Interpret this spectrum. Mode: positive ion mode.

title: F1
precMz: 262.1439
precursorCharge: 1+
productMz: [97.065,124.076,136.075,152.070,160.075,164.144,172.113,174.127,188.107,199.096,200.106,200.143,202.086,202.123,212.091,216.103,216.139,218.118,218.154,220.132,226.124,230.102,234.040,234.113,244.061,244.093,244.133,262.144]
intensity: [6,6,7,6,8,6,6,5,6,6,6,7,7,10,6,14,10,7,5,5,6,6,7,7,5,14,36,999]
assignment: ["C6H9O+","C7H10NO+","C8H10NO+","C8H10NO2+","C10H10NO+","C11H18N+","C12H14N+","C12H16N+","C12H14NO+",null,null,"C14H18N+","C12H12NO2+","C13H16NO+",null,null,"C14H18NO+","C13H16NO2+","C14H20NO+",null,"C15H16NO+",null,null,"C13H16NO3+",null,null,"C15H18NO2+","C15H20NO3+ precursor"]
-> C15H20NO3+; most likely C15H19NO3 as [M+H]+. No structure assigned. RT = 145 s.
Structure candidates for C15H19NO3 [M+H]+, most likely first: O=C1C=C2C(CCN3C(=O)CC4CCCCC243)CO1: 0.30; O=C1CC2=CCN3C(=O)CC4CCCCC43C2CO1: 0.10; none of these: 0.60

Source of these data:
Source given for the study: environmental samples
Instrument: Q Exactive
Material: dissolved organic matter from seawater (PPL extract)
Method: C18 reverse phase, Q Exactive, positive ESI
Extract: solid phase extraction (PPL), methanol
Study: Lab ETNP 2017 and 2018
Tags: DOM, marine metabolomes
